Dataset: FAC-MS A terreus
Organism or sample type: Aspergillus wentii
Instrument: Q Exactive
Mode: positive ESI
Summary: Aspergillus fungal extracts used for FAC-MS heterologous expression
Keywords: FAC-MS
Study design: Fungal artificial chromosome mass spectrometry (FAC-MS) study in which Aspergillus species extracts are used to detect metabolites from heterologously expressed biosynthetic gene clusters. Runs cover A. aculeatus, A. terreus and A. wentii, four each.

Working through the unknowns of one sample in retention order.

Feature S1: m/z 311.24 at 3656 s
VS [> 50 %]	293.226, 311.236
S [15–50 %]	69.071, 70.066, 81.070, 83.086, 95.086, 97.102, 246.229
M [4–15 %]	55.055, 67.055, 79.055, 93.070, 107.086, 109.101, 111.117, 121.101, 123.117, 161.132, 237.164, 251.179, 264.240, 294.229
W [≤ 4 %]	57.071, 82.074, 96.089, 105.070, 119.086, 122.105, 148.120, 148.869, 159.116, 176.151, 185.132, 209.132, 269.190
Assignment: Fragments with one fitting formula: 123.117 C9H15+, 121.101 C9H13+, 111.117 C8H15+, 109.101 C8H13+, 107.086 C8H11+, 105.070 C8H9+, 97.102 C7H13+, 95.086 C7H11+, 93.070 C7H9+. No formula scored well. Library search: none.

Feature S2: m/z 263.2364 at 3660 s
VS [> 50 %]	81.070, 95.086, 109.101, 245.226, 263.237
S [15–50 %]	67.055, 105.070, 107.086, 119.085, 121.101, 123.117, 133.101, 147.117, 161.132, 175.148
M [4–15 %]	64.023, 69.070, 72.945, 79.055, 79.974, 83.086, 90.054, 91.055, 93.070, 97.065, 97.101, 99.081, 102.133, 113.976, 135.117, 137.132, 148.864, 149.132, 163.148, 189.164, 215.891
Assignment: Fragments with one fitting formula: 163.148 C12H19+, 161.132 C12H17+, 149.132 C11H17+, 147.117 C11H15+, 137.132 C10H17+, 135.117 C10H15+, 133.101 C10H13+, 123.117 C9H15+, 121.101 C9H13+, 119.085 C9H11+, 109.101 C8H13+, 107.086 C8H11+, 105.070 C8H9+, 99.081 C6H11O+, 97.101 C7H13+, 93.070 C7H9+. No formula scored well. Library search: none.

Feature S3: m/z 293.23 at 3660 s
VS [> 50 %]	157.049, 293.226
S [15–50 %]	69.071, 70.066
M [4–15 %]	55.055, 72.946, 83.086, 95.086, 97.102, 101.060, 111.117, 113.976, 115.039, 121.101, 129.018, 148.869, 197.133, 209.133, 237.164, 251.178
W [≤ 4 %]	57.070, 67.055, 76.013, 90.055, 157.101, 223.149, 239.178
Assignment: Fragments with one fitting formula: 121.101 C9H13+, 111.117 C8H15+, 95.086 C7H11+, 90.055 C3H8NO2+. No formula scored well. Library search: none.
